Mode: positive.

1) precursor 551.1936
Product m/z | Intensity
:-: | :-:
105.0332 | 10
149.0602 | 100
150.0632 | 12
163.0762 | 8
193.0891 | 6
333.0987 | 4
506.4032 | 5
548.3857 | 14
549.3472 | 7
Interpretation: C30H31O10+; most likely C30H30O10 as [M+H]+. No structure assigned. It comes off at 6.7 min.
Peak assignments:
105.0332: C7H5O+
149.0602: C9H9O2+
163.0762: C10H11O2+
333.0987: C17H17O7+
Candidates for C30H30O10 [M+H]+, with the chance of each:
0.19 O=C(OCCOCCOC(=O)c1ccccc1C(=O)OCCOCCOC(=O)c1ccccc1)c1ccccc1 (in silico)
0.81 not listed

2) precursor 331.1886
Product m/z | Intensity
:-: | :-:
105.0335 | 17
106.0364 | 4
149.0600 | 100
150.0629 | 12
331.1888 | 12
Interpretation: Tentatively 2-(2-heptoxyethoxy)ethyl benzoate, CCCCCCCOCCOCCOC(=O)c1ccccc1 (C18H28O4, [M+Na]+). It comes off at 6.5 min.
Peak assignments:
105.0335: C7H5O+
149.0600: C9H9O2+
331.1888: C18H28NaO4+ (precursor)
Candidates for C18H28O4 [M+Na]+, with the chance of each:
0.56 2-(2-heptoxyethoxy)ethyl benzoate, CCCCCCCOCCOCCOC(=O)c1ccccc1
0.44 not listed

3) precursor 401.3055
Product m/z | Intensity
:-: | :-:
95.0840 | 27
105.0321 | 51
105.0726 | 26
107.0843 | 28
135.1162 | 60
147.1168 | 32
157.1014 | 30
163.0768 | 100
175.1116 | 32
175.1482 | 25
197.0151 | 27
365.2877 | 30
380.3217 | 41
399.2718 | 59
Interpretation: Ion formula probably C26H41O3+. It comes off at 6.6 min.
Peak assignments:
95.0840: C7H11+
105.0321: C7H5O+
107.0843: C8H11+
135.1162: C10H15+
147.1168: C11H15+
157.1014: C12H13+
163.0768: C10H11O2+
175.1116: C12H15O+
175.1482: C13H19+
Candidates, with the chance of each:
0.25 Inecalcitol, CC(CC#CC(C)(C)O)C1CCC2C(=CC=C3CC(O)CC(O)C3)CCCC21C as [M+H]+
0.07 CCC1C(O)C2C(CCC3(C)C2CC(O)C3C(C)CCC(=O)O)C2(C)CCC(O)CC12 as [M+H-2H2O]+
0.04 C=C1C(=CC=CC2CCC(C)(C(C)CC#CC(C)(C)O)C2(C)C)CC(O)CC1O as [M+H]+
0.64 not listed

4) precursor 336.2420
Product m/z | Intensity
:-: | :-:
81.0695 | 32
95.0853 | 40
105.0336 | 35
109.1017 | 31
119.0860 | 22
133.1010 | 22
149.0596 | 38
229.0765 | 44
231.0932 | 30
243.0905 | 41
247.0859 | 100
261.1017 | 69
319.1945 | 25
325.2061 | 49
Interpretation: Probably not a sample metabolite as such: calcium adduct ion, CaC15H38NO4+. It comes off at 6.2 min.

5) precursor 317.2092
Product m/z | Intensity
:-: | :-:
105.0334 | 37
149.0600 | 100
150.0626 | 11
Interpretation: Ion formula probably C18H30NaO3+. Another ion of the same compound would help confirm this. It comes off at 6.5 min.
Peak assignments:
105.0334: C7H5O+
149.0600: C9H9O2+

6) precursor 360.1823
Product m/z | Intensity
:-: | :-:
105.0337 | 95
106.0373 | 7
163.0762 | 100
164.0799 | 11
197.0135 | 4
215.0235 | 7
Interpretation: Tentatively Di(propylene glycol) dibenzoate, CC(COCC(C)OC(=O)c1ccccc1)OC(=O)c1ccccc1 (C20H22O5, [M+NH4]+). Likely class: Benzene and substituted derivatives. It comes off at 6.8 min.
Peak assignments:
105.0337: C7H5O+
163.0762: C10H11O2+
Candidates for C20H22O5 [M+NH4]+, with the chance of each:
0.63 Di(propylene glycol) dibenzoate, CC(COCC(C)OC(=O)c1ccccc1)OC(=O)c1ccccc1
0.14 2-(2-benzoyloxypropoxy)propyl benzoate, CC(COC(=O)c1ccccc1)OCC(C)OC(=O)c1ccccc1
0.06 2-(1-benzoyloxypropan-2-yloxy)propyl benzoate, CC(COC(=O)c1ccccc1)OC(C)COC(=O)c1ccccc1
0.04 3-(3-benzoyloxypropoxy)propyl benzoate, O=C(OCCCOCCCOC(=O)c1ccccc1)c1ccccc1
0.13 not listed

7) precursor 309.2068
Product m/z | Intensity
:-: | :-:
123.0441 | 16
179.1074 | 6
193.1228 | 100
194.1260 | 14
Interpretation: C18H29O4+; most likely C18H28O4 as [M+H]+. No structure assigned. It comes off at 6.4 min.
Peak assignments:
123.0441: C7H7O2+
179.1074: C11H15O2+
193.1228: C12H17O2+

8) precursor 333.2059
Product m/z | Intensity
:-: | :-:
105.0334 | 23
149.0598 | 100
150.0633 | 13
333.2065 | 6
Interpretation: Ion formula probably C18H30NaO4+. Another ion of the same compound would help confirm this. It comes off at 6.6 min.
Peak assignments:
105.0334: C7H5O+
149.0598: C9H9O2+

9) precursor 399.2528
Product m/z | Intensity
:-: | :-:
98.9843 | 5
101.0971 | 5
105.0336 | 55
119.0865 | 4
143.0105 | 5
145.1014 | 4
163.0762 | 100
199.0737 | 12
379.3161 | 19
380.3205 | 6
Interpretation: Tentatively Tri(butoxyethyl)phosphate, CCCCOCCOP(=O)(OCCOCCCC)OCCOCCCC (C18H39O7P, [M+H]+). This scan alone may not settle the call. It comes off at 6.8 min.
Peak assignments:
98.9843: H4O4P+
101.0971: C6H13O+
105.0336: C7H5O+
143.0105: C2H8O5P+
163.0762: C10H11O2+
Candidates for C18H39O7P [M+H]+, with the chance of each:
0.74 Tri(butoxyethyl)phosphate, CCCCOCCOP(=O)(OCCOCCCC)OCCOCCCC
0.03 tris[1-(2-methylpropoxy)ethyl] phosphate, CC(C)COC(C)OP(=O)(OC(C)OCC(C)C)OC(C)OCC(C)C
0.03 tris[2-(2-methylpropoxy)ethyl] phosphate, CC(C)COCCOP(=O)(OCCOCC(C)C)OCCOCC(C)C
0.20 not listed

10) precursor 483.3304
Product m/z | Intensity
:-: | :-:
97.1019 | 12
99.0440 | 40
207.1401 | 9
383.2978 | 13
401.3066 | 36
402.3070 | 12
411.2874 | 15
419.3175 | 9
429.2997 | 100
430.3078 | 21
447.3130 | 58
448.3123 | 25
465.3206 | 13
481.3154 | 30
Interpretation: Ion formula probably C27H47O7+. This scan alone may not settle the call. It comes off at 6.4 min.
Peak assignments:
97.1019: C7H13+
99.0440: C5H7O2+
383.2978: C26H39O2+
401.3066: C26H41O3+ (loss of CH6O4)
411.2874: C27H39O3+ (loss of H8O4)
419.3175: C26H43O4+ (loss of CH2O2 + H2O)
429.2997: C27H41O4+ (loss of 3 H2O)
447.3130: C27H43O5+ (loss of 2 H2O)
465.3206: C27H45O6+ (loss of H2O)

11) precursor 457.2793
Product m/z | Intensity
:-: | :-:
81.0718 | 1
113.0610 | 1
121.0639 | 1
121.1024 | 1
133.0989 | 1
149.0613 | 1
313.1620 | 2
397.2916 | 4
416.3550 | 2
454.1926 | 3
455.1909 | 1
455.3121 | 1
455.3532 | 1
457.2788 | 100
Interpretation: Ion formula probably C22H42NaO8+. This scan alone may not settle the call. It comes off at 6.7 min.

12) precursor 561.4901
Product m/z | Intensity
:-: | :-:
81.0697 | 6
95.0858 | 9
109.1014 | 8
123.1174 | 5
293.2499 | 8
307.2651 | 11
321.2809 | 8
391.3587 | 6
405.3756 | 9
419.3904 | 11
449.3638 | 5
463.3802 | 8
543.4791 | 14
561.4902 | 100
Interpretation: Ion formula probably C36H65O4+. Likely class: Fatty Acyls. It comes off at 6.7 min.
Peak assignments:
81.0697: C6H9+
95.0858: C7H11+
109.1014: C8H13+
123.1174: C9H15+
293.2499: C19H33O2+
307.2651: C20H35O2+
321.2809: C21H37O2+
391.3587: C26H47O2+
405.3756: C27H49O2+
419.3904: C28H51O2+
449.3638: C28H49O4+
463.3802: C29H51O4+ (loss of C7H14)
543.4791: C36H63O3+ (loss of H2O)
561.4902: C36H65O4+ (precursor)

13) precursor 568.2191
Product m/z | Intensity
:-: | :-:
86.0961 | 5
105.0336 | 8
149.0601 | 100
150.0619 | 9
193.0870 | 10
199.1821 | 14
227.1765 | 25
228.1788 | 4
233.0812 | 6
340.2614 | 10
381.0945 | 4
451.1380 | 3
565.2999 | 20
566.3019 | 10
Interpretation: C30H34NO10+; most likely C30H30O10 as [M+NH4]+. No structure assigned. Likely class: Benzene and substituted derivatives. It comes off at 6.7 min.
Peak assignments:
105.0336: C7H5O+
149.0601: C9H9O2+
193.0870: C11H13O3+
233.0812: C13H13O4+
Candidates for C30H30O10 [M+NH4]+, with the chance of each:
0.15 O=C(OCCOCCOC(=O)c1ccccc1C(=O)OCCOCCOC(=O)c1ccccc1)c1ccccc1 (in silico)
0.06 O=C(OCCOCCOC(=O)c1ccc(C(=O)OCCOCCOC(=O)c2ccccc2)cc1)c1ccccc1 (in silico)
0.79 not listed

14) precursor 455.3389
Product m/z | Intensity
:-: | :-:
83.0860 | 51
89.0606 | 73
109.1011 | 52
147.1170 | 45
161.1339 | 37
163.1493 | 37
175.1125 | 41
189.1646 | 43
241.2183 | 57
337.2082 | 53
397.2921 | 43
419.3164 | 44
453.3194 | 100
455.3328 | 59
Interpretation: Mass differences fit 2 H2O to 419.3164. Low-mass fragments fit 163.1493 C12H19+, 147.1170 C11H15+, 89.0606 C4H9O2+, 83.0860 C6H11+. Often a marker: 89.0606 (polyethylene glycol unit); isomers are possible. Tentative formulas, best first: C26H47O6+ 0.37. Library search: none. It comes off at 6.9 min.

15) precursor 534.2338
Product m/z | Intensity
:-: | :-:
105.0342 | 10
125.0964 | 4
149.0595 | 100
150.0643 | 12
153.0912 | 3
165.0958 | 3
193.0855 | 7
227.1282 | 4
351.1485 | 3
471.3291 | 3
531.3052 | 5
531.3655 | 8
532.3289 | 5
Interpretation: C27H36NO10+; most likely C27H32O10 as [M+NH4]+. No structure assigned. Likely class: Benzene and substituted derivatives. This scan alone may not settle the call. It comes off at 6.5 min.
Peak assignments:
105.0342: C7H5O+
125.0964: C8H13O+
149.0595: C9H9O2+
193.0855: C11H13O3+
227.1282: C12H19O4+
Candidates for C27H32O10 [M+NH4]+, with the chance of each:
0.13 O=C(CCCC(=O)OCCOCCOC(=O)c1ccccc1)OCCOCCOC(=O)c1ccccc1 (in silico)
0.03 CC(CC(=O)OCCOCCOC(=O)c1ccccc1)C(=O)OCCOCCOC(=O)c1ccccc1 (in silico)
0.84 not listed

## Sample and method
Source: Homo sapiens
Mass spectrometer: maXis
Preparation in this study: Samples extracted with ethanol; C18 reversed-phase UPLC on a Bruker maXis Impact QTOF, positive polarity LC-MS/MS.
Method: C18 RP-UPLC maXis Impact positive mode
Clinical group: healthy late preterm infant
Material: oral cavity swab
Tags: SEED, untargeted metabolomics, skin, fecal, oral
